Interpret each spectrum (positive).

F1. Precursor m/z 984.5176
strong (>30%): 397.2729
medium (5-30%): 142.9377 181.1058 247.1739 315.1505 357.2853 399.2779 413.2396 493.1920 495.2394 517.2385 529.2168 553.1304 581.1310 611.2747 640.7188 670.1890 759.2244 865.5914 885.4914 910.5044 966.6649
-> Ion formula probably C48H83NNaO14S2+. This ion alone may not settle the call. Estimated probability 0.65. Retention time: 272 s.

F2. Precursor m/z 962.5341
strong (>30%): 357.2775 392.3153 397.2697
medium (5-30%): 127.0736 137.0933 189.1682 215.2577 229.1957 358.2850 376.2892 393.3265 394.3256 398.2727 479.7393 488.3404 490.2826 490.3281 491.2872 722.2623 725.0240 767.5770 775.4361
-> Ion formula probably C48H84NO14S2+. This ion alone may not settle the call. Estimated probability 0.85. Retention time: 271 s.

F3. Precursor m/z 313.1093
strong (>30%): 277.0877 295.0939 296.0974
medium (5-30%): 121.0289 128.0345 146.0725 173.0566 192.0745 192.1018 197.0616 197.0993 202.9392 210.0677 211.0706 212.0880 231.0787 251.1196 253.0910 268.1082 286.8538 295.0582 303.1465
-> Mass differences fit 2 H2O to 277.0877. Retention time: 185 s.

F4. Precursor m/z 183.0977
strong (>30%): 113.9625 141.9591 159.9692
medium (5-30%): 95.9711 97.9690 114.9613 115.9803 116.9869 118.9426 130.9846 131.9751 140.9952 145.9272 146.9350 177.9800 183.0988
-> Likely inorganic or metal-containing ion. Estimated probability 0.80. Retention time: 92 s.

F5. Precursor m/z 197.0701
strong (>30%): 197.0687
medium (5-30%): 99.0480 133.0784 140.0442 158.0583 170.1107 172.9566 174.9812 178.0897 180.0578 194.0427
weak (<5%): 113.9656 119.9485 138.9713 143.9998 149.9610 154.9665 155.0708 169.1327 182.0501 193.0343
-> Small ions: 155.0708 C8H11O3+. Retention time: 99 s.

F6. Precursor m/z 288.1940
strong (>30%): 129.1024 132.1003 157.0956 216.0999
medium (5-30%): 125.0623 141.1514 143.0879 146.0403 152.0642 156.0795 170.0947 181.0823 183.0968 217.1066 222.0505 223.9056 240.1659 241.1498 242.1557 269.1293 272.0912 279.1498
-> No annotation. Retention time: 148 s.

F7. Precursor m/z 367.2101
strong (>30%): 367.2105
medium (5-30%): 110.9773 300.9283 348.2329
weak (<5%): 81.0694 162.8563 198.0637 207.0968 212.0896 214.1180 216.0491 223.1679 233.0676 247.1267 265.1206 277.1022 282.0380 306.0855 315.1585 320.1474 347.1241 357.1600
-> Ion formula probably C18H32NaO6+. This ion alone may not settle the call. Retention time: 235 s.

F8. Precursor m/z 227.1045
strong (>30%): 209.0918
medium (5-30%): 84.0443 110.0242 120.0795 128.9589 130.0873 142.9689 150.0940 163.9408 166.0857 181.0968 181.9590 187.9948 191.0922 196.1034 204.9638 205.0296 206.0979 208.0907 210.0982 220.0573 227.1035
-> Small ions: 110.0242 C5H4NO2+, 84.0443 C4H6NO+. Commonly read as 84.0443 (glutamate or glutamine fragment), though other structures fit. Retention time: 43 s.

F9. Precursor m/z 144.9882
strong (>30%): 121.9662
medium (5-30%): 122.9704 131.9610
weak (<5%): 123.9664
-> Likely inorganic or metal-containing ion. Estimated probability 0.80. Retention time: 630 s.

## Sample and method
Organism or sample type: Homo sapiens
Acquired on: maXis
Study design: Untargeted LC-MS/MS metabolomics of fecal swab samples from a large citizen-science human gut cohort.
Material: feces
Clinical group: unhealthy (not otherwise specified)
Extract: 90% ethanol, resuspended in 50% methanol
Dataset: AmericanGut3K dataset
